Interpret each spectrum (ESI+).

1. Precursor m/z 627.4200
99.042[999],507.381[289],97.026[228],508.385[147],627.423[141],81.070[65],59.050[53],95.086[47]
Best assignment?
Low-mass fragments fit 81.070 C6H9+, 59.050 C3H7O+. Elutes at 5.3 min.

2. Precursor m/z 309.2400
67.055[999] [C5H7+],277.216[987] [C18H29O2+ (CH4O lost)],81.070[953] [C6H9+],71.086[811] [C5H11+],97.101[782] [C7H13+],125.096[736] [C8H13O+],93.070[662] [C7H9+],95.086[648] [C7H11+],150.128[610],99.081[592] [C6H11O+],79.055[582] [C6H7+],107.086[576] [C8H11+],69.070[575] [C5H9+],89.060[570],55.055[532] [C4H7+],292.227[498],83.086[490] [C6H11+],109.101[480] [C8H13+]
What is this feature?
A weak lead: FA 18:3;O methyl ester, C19H32O3, [M+H]+. Elutes at 5.2 min.

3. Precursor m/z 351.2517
351.251[999] [C21H35O4+ (precursor)],123.044[679] [C7H7O2+],333.242[330] [C21H33O3+ (H2O lost)],334.245[81],124.048[51],95.086[33] [C7H11+],163.076[28] [C10H11O2+],305.247[27],111.044[26],149.060[25],81.070[21]
What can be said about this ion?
Ion formula probably C21H35O4+. This scan alone may not settle the call. Elutes at 5.2 min.

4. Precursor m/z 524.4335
165.091[999] [C10H13O2+],425.342[327] [C29H45O2+ (C2H13NO3 lost)],95.086[241] [C7H11+],81.070[215] [C6H9+],205.123[197] [C13H17O2+],184.073[168] [C9H12O4+•],104.107[157],109.101[155] [C8H13+],69.070[151] [C5H9+],443.353[115] [C29H47O3+ (C2H11NO2 lost)],426.345[113],137.133[112] [C10H17+],123.117[109] [C9H15+],107.086[87] [C8H11+],93.070[86] [C7H9+],121.101[86] [C9H13+],166.095[80],83.086[76] [C6H11+]
What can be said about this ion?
Ion C31H58NO5+, likely [M+NH4]+ of C31H54O5; structure open. Elutes at 5.2 min.

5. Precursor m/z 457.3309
165.091[999] [C10H13O2+],95.086[240] [C7H11+],205.123[205] [C13H17O2+],109.101[184] [C8H13+],81.070[182] [C6H9+],107.086[156] [C8H11+],135.117[144] [C10H15+],121.101[136] [C9H13+],123.117[104] [C9H15+],147.117[98] [C11H15+],133.101[91] [C10H13+],166.094[90],93.070[86] [C7H9+],69.070[80] [C5H9+],119.086[80] [C9H11+],161.133[79] [C12H17+],203.107[75] [C13H15O2+],159.117[65] [C12H15+]
What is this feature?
Tentatively CC(=CCCC(C)=CCCC1(C)CCc2c(C)c(O)c(C)c(C)c2O1)CCC=C(CO)CO or a related isomer (C29H44O4, [M+H]+). Likely class: Prenol lipids. Elutes at 5.3 min.
Ranked candidates for C29H44O4 [M+H]+: 15% CC(=CCCC(C)=CCCC1(C)CCc2c(C)c(O)c(C)c(C)c2O1)CCC=C(CO)CO; 5% CC(=CCCC1(C)CCc2c(C)c(O)c(C)c(C)c2O1)CCC=C(C)CCCC(C)C(=O)O (in silico); 80% other

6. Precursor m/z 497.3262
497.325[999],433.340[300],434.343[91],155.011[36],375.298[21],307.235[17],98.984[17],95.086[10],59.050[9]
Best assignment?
Ion formula probably C24H50O8P+. This scan alone may not settle the call. Elutes at 5.3 min.

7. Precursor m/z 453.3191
453.319[999] [C24H46NaO6+ (precursor)],162.022[729],115.037[404] [C3H8NaO3+],123.081[282] [C8H11O+],111.081[235] [C7H11O+],81.070[209] [C6H9+],74.006[208],95.086[201] [C7H11+],120.012[154],109.101[154] [C8H13+],107.086[117] [C8H11+],138.022[116],121.101[110] [C9H13+],135.117[91] [C10H15+],93.070[78] [C7H9+],149.133[72] [C11H17+],69.070[71] [C5H9+],123.117[70] [C9H15+]
Annotation?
Ion formula probably C24H46NaO6+. Elutes at 5.3 min.

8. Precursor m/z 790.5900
59.050[999] [C3H7O+],117.091[413] [C6H13O2+],175.133[123] [C9H19O3+],57.034[90] [C3H5O+],115.075[72] [C6H11O2+],233.175[52] [C12H25O4+],99.081[31]
Best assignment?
Likely CC(O)COC(C)COC(C)COC(C)COC(C)COC(C)COC(C)COC(C)COC(C)COC(C)COC(C)COC(C)COC(C)CO (C39H80O14, [M+NH4]+). Likely class: Organooxygen compounds. Elutes at 5.2 min.
Ranked candidates for C39H80O14 [M+NH4]+: 77% CC(O)COC(C)COC(C)COC(C)COC(C)COC(C)COC(C)COC(C)COC(C)COC(C)COC(C)COC(C)COC(C)CO; 23% other

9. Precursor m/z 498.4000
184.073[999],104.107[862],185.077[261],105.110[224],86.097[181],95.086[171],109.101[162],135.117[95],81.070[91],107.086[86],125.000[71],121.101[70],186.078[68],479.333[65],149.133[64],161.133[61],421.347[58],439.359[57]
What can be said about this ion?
Low-mass fragments fit 161.133 C12H17+, 149.133 C11H17+, 135.117 C10H15+, 121.101 C9H13+, 109.101 C8H13+, 107.086 C8H11+, 104.107 C5H14NO+, 95.086 C7H11+, 86.097 C5H12N+, 81.070 C6H9+. Elutes at 5.1 min.

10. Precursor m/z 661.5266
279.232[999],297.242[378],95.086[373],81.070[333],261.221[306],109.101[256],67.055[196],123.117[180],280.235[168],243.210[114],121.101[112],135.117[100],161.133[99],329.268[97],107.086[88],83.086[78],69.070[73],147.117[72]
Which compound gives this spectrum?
Formula candidates: C37H73O9+ 0.57; C36H74N2O6P+ 0.28. Top candidate: [M+H]+ of C37H72O9. Assuming C37H73O9+: assigned ions: 329.268 C19H37O4+, 297.242 C18H33O3+, 279.232 C18H31O2+, 261.221 C18H29O+, 243.210 C18H27+, 161.133 C12H17+, 147.117 C11H15+, 135.117 C10H15+, 123.117 C9H15+, 121.101 C9H13+, 109.101 C8H13+, 107.086 C8H11+, 95.086 C7H11+, 83.086 C6H11+, 81.070 C6H9+, 69.070 C5H9+, 67.055 C5H7+. Elutes at 5.2 min.

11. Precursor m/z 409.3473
95.086[999] [C7H11+],109.101[844] [C8H13+],409.348[835] [C29H45O+ (precursor)],121.101[601] [C9H13+],81.070[571] [C6H9+],119.086[558] [C9H11+],149.133[557] [C11H17+],107.086[490] [C8H11+],177.164[490] [C13H21+],215.180[467] [C16H23+],159.117[440] [C12H15+],175.148[437] [C13H19+],123.044[436],135.117[405] [C10H15+],145.101[400] [C11H13+],161.133[399] [C12H17+],133.101[388] [C10H13+],173.133[371] [C13H17+]
Annotation?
The ion is C29H45O+. This scan alone may not settle the call. Elutes at 5.3 min.

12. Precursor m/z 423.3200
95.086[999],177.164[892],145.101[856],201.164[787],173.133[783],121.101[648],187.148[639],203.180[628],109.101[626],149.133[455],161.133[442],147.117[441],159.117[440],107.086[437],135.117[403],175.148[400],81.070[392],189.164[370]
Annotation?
Formula candidates: C24H43N2O4+ 0.27. Low-mass fragments fit 173.133 C13H17+, 161.133 C12H17+, 159.117 C12H15+, 149.133 C11H17+, 147.117 C11H15+, 145.101 C11H13+, 135.117 C10H15+, 121.101 C9H13+, 109.101 C8H13+, 107.086 C8H11+, 95.086 C7H11+, 81.070 C6H9+. Elutes at 5.3 min.

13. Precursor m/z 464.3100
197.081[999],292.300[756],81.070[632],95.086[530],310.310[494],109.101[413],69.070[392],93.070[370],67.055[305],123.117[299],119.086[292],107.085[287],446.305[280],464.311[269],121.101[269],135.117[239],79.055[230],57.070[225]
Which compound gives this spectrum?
Low-mass fragments fit 135.117 C10H15+, 123.117 C9H15+, 121.101 C9H13+, 119.086 C9H11+, 109.101 C8H13+, 107.085 C8H11+, 95.086 C7H11+, 93.070 C7H9+, 81.070 C6H9+, 79.055 C6H7+, 69.070 C5H9+, 67.055 C5H7+, 57.070 C4H9+. Elutes at 5.3 min.

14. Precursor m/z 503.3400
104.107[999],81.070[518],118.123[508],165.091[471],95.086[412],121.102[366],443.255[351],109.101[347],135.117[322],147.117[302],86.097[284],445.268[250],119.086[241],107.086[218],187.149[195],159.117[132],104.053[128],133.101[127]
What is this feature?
Low-mass fragments fit 159.117 C12H15+, 147.117 C11H15+, 135.117 C10H15+, 133.101 C10H13+, 121.102 C9H13+, 119.086 C9H11+, 118.123 C6H16NO+, 109.101 C8H13+, 107.086 C8H11+, 104.107 C5H14NO+, 95.086 C7H11+, 86.097 C5H12N+, 81.070 C6H9+. Elutes at 5.2 min.

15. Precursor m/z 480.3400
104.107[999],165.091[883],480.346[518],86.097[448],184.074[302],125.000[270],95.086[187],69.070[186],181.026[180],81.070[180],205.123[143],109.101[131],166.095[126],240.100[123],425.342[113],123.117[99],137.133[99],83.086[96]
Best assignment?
Low-mass fragments fit 137.133 C10H17+, 123.117 C9H15+, 109.101 C8H13+, 104.107 C5H14NO+, 95.086 C7H11+, 86.097 C5H12N+, 83.086 C6H11+, 81.070 C6H9+, 69.070 C5H9+. Elutes at 5.2 min.

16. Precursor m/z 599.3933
127.039[999] [C6H7O3+],95.086[285] [C7H11+],203.144[256] [C14H19O+],173.133[227] [C13H17+],189.164[213] [C14H21+],119.086[209] [C9H11+],159.117[207] [C12H15+],161.132[203] [C12H17+],175.148[198] [C13H19+],109.101[191] [C8H13+],147.117[188] [C11H15+],203.180[185] [C15H23+],133.101[182] [C10H13+],187.148[181] [C14H19+],121.101[176] [C9H13+],201.164[167] [C15H21+],145.050[162] [C6H9O4+],149.133[160] [C11H17+]
Identity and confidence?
Ion C36H55O7+, likely [M+H]+ of C36H54O7; structure open. Elutes at 5.2 min.

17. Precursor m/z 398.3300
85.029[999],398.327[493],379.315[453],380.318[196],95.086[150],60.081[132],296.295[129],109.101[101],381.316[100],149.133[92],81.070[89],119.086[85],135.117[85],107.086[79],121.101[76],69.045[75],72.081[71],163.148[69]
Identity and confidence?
Low-mass fragments fit 163.148 C12H19+, 149.133 C11H17+, 135.117 C10H15+, 121.101 C9H13+, 119.086 C9H11+, 109.101 C8H13+, 107.086 C8H11+, 95.086 C7H11+, 85.029 C4H5O2+, 81.070 C6H9+, 72.081 C4H10N+, 69.045 C3H5N2+, 60.081 C3H10N+. Elutes at 5.2 min.

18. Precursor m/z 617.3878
617.387[999] [C30H58NaO11+ (precursor)],277.089[632] [C9H18NaO8+],140.068[379],81.070[191] [C6H9+],95.086[155] [C7H11+],59.050[151] [C3H7O+],525.341[146],109.101[131] [C8H13+],67.055[117] [C5H7+],98.984[72],159.117[72] [C12H15+],148.004[69],121.101[68] [C9H13+],59.061[65],89.060[64] [C4H9O2+],93.070[62] [C7H9+],526.344[56],105.070[55] [C8H9+]
What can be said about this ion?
Ion C30H58NaO11+, likely [M+Na]+ of C30H58O11; structure open. Another ion of the same compound would help confirm this. Elutes at 5.2 min.

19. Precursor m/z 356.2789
81.070[999] [C6H9+],95.086[851] [C7H11+],301.107[760],109.101[571] [C8H13+],67.055[552] [C5H7+],179.034[548],69.070[509] [C5H9+],107.086[505] [C8H11+],121.101[480] [C9H13+],197.044[459],83.086[430] [C6H11+],147.117[397] [C11H15+],195.065[386],315.193[374],135.118[350] [C10H15+],161.132[249] [C12H17+],107.050[239] [C7H7O+],119.086[235] [C9H11+]
What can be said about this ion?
Ion C20H38NO4+, likely [M+NH4]+ of C20H34O4; structure open. Likely class: Prenol lipids. Elutes at 5.1 min.

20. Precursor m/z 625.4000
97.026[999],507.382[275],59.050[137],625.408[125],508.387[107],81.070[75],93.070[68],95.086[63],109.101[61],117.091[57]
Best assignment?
Low-mass fragments fit 109.101 C8H13+, 95.086 C7H11+, 93.070 C7H9+, 81.070 C6H9+, 59.050 C3H7O+. Elutes at 5.3 min.

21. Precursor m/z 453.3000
111.081[999] [C7H11O+],123.081[777] [C8H11O+],282.279[482],453.300[393] [C29H41O4+ (precursor)],191.143[238] [C13H19O+],161.096[205] [C11H13O+],119.086[185] [C9H11+],95.086[176] [C7H11+],185.133[166] [C14H17+],159.117[158] [C12H15+],199.148[149] [C15H19+],107.086[139] [C8H11+],133.101[136] [C10H13+],407.295[136] [C28H39O2+ (CH2O2 lost)],203.144[133] [C14H19O+],435.289[133] [C29H39O3+ (H2O lost)],189.127[124] [C13H17O+],145.101[121] [C11H13+]
What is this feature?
Ion C29H41O4+, likely [M+H]+ of C29H40O4; structure open. Elutes at 5.1 min.

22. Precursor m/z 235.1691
235.169[999] [C15H23O2+ (precursor)],179.107[208] [C11H15O2+ (piece *c1cc(C=O)cc(C(C)(C)C)c1O)],57.070[156] [C4H9+ (piece *C(C)(C)C)],180.110[21],95.086[13] [C7H11+],81.070[12] [C6H9+],58.074[11],123.044[7],107.086[7]
Annotation?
Likely 3,5-Ditert-butyl-4-hydroxybenzaldehyde, CC(C)(C)c1cc(C=O)cc(C(C)(C)C)c1O (C15H22O2, [M+H]+). Elutes at 5.2 min.
Ranked candidates for C15H22O2 [M+H]+: 88% 3,5-Ditert-butyl-4-hydroxybenzaldehyde, CC(C)(C)c1cc(C=O)cc(C(C)(C)C)c1O; 6% 3,5-Di-tert-butylsalicylaldehyde, CC(C)(C)c1cc(C=O)c(O)c(C(C)(C)C)c1; 6% other

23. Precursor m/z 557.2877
59.050[999] [C3H7O+],98.984[587] [H4O4P+],155.011[469] [C3H8O5P+],131.070[417] [C6H11O3+],93.070[409] [C7H9+],81.070[408] [C6H9+],67.055[370] [C5H7+],385.274[336] [C25H37O3+],119.086[285] [C9H11+],95.086[277] [C7H11+],105.070[260] [C8H9+],91.054[260] [C7H7+],79.055[239] [C6H7+],131.086[235] [C10H11+],133.101[231] [C10H13+],173.021[219] [C3H10O6P+],107.086[206] [C8H11+],117.091[205] [C6H13O2+]
Annotation?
A weak lead: LPG 22:6, C28H45O9P, [M+H]+. Elutes at 5.3 min.

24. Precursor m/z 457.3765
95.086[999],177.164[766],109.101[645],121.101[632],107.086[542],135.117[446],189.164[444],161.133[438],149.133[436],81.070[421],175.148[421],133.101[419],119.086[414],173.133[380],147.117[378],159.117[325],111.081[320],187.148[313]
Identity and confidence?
Formula candidates: C29H49N2O2+ 0.22. Low-mass fragments fit 173.133 C13H17+, 161.133 C12H17+, 159.117 C12H15+, 149.133 C11H17+, 147.117 C11H15+, 135.117 C10H15+, 133.101 C10H13+, 121.101 C9H13+, 119.086 C9H11+, 109.101 C8H13+, 107.086 C8H11+, 95.086 C7H11+, 81.070 C6H9+. Elutes at 5.2 min.

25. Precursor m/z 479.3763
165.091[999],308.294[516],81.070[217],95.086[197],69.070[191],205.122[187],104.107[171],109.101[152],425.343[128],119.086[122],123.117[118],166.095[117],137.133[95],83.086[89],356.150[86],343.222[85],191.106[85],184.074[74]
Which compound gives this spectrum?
Low-mass fragments fit 137.133 C10H17+, 123.117 C9H15+, 119.086 C9H11+, 109.101 C8H13+, 104.107 C5H14NO+, 95.086 C7H11+, 83.086 C6H11+, 81.070 C6H9+, 69.070 C5H9+. Elutes at 5.3 min.

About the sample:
Sample origin: Mus musculus
Instrument: Q Exactive
Preparation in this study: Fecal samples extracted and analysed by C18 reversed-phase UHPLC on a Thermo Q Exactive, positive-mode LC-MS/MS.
Time: day 2 of sleep disruption
Material: feces
Method: C18 RP UHPLC, Q Exactive, positive mode
Medium: regular chow diet
Treatment: sleep disruption
Strain: C57BL/6N
Latitude and longitude as deposited: 42.06 N, 87.67 W
Study: ONR MouseStudy
Keywords: Sleep Disruption
Accession: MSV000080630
